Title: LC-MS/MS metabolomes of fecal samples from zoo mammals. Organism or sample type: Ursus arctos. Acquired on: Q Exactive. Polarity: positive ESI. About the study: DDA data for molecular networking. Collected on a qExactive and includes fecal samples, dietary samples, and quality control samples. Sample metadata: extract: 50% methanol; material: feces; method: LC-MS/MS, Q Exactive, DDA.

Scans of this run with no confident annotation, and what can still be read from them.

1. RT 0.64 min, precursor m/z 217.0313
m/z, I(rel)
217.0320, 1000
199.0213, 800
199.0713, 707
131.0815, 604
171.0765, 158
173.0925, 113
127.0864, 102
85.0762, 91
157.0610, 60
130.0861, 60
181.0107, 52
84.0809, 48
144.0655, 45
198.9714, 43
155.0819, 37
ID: Tentatively 2,3,4,5-tetrahydroxy-6-oxohexanoic acid, O=CC(O)C(O)C(O)C(O)C(=O)O or a related isomer (C6H10O7, [M+Na]+).

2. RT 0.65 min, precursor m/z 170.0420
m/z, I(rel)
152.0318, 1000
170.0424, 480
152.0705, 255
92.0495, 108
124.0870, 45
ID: Likely glutamic acid, NC(CCC(=O)O)C(=O)O (C5H9NO4, [M+Na]+). Likely class: Carboxylic acids and derivatives. Confidence 0.88.
Possible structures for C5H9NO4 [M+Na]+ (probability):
- 0.88 glutamic acid, NC(CCC(=O)O)C(=O)O
- 0.12 other
Peak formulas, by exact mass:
- 170.0424 C5H9NNaO4+ precursor
- 152.0318 C5H7NNaO3+ (loss of H2O)

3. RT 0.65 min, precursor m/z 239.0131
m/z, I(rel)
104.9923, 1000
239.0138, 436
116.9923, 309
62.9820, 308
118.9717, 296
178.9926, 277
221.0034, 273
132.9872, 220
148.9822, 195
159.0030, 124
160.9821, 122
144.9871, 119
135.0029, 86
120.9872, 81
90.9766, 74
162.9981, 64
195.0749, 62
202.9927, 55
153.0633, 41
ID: Mass differences fit H2O to 221.0034, C2H4O2 to 178.9926, C6H8O6 to 62.9820.

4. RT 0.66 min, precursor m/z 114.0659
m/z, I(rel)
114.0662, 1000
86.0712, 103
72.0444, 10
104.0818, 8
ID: Likely Creatinine, CN1CC(=O)NC1=N (C4H7N3O, [M+H]+). Confidence 0.71.
Possible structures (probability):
- 0.71 Creatinine, CN1CC(=O)NC1=N as [M+H]+
- 0.05 Creatine, CN(CC(=O)O)C(=N)N as [M+H-H2O]+
- 0.24 other
Peak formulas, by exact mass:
- 114.0662 C4H8N3O+ precursor
- 86.0712 C3H8N3+ (loss of CO)
- 72.0444 C3H6NO+ (loss of CH2N2)

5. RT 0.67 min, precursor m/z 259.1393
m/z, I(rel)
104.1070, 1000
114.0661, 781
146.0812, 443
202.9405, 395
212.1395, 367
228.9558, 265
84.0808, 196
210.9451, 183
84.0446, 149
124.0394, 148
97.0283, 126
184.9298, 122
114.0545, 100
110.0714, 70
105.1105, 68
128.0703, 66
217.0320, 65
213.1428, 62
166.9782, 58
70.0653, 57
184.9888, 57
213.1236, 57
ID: Ion C10H19N4O4+, likely [M+H]+ of C10H18N4O4; structure open. This scan alone may not settle the call. Confidence 0.72.
Peak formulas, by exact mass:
- 146.0812 C6H12NO3+ (loss of C4H7N3O)
- 128.0703 C6H10NO2+ (loss of C4H9N3O2)
- 124.0394 C6H6NO2+ (loss of C4H13N3O2)
- 114.0661 C4H8N3O+ (loss of C6H11NO3)
- 114.0545 C5H8NO2+ (loss of C5H11N3O2)
- 110.0714 C5H8N3+ (loss of C5H11NO4)
- 104.1070 C5H14NO+ (loss of C5H5N3O3)
- 97.0283 C5H5O2+ (loss of C5H14N4O2)
- 84.0808 C5H10N+ (loss of C5H9N3O4)
- 84.0446 C4H6NO+ (loss of C6H13N3O3)
- 70.0653 C4H8N+ (loss of C6H11N3O4)

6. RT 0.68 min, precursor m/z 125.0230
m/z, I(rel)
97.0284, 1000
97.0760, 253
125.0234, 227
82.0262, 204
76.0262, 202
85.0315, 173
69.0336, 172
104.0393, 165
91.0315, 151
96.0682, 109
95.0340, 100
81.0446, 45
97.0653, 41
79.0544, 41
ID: Tentative composition C6H5O3+.

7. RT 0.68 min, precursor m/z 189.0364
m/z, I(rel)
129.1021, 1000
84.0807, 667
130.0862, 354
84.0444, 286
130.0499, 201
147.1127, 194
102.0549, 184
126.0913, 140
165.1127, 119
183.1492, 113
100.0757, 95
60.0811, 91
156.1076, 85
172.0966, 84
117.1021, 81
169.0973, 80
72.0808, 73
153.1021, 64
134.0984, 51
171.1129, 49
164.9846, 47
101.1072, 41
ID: Fragments with one fitting formula: 84.0444 C4H6NO+.

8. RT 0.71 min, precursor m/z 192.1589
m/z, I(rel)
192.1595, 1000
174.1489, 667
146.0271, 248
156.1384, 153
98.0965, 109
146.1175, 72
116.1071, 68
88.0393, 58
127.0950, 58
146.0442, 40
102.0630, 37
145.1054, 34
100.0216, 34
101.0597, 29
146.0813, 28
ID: [M+H]+ of C9H21NO3; best candidate, uncertain: Triisopropanolamine, CC(O)CN(CC(C)O)CC(C)O. Likely class: Organonitrogen compounds. Confidence 0.63.
Possible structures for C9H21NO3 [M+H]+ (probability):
- 0.63 Triisopropanolamine, CC(O)CN(CC(C)O)CC(C)O
- 0.05 1-[2-hydroxypropan-2-yl(1-hydroxypropyl)amino]propan-1-ol, CCC(O)N(C(O)CC)C(C)(C)O
- 0.32 other
Peak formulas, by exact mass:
- 192.1595 C9H22NO3+ precursor
- 174.1489 C9H20NO2+ (loss of H2O)
- 156.1384 C9H18NO+ (loss of 2 H2O)
- 146.1175 C7H16NO2+ (loss of C2H6O)
- 116.1071 C6H14NO+ (loss of C3H8O2)
- 101.0597 C5H9O2+ (loss of C4H13NO)
- 98.0965 C6H12N+ (loss of C3H10O3)
- 88.0393 C3H6NO2+ (loss of C6H16O)

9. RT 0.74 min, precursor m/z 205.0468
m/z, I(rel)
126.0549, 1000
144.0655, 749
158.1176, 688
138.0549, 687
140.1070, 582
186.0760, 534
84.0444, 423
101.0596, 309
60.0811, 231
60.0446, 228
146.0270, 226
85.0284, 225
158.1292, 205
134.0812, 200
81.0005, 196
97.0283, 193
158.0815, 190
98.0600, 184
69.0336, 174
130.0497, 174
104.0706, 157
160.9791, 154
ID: Tentative composition C6H14KO5+. This ion alone may not settle the call. Some main peaks are unassigned, so the spectrum may be mixed.

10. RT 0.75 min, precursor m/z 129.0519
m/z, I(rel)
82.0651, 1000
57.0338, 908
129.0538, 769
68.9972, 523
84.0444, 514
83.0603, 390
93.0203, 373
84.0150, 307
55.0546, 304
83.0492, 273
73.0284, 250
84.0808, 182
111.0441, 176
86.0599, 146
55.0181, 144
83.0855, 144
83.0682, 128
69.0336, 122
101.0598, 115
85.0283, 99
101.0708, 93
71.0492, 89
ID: Fragments with one fitting formula: 85.0283 C4H5O2+, 84.0444 C4H6NO+, 83.0603 C4H7N2+, 73.0284 C3H5O2+, 57.0338 C3H5O+, 55.0181 C3H3O+.

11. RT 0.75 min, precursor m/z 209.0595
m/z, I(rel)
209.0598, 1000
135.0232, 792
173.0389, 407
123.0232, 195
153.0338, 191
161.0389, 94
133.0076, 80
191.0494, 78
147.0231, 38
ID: Reads as calcium adduct ion (CaC8H13N2O2+). This scan alone may not settle the call. Confidence 0.69.

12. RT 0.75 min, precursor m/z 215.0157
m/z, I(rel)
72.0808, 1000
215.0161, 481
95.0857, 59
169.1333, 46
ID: Composition C6H8NaO7+; not identified further. This ion alone may not settle the call.

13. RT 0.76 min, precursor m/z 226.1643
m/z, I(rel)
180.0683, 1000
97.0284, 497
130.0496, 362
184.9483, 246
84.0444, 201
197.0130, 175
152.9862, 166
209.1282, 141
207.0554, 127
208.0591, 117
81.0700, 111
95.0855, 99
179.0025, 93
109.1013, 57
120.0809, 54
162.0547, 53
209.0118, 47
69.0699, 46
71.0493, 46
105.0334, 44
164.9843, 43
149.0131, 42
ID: Fragments with one fitting formula: 109.1013 C8H13+, 95.0855 C7H11+, 81.0700 C6H9+.

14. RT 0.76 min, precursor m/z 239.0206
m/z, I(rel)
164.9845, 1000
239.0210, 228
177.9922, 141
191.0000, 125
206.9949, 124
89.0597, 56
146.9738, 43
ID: Reads as iron adduct ion (FeC6H15O6+). Confidence 0.93.

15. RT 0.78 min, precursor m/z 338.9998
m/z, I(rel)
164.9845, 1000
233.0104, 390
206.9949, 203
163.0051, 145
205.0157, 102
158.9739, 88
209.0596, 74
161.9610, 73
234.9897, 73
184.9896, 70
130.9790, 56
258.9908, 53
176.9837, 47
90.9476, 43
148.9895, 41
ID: Reads as iron adduct ion (FeC9H15O10+). Confidence 0.89.
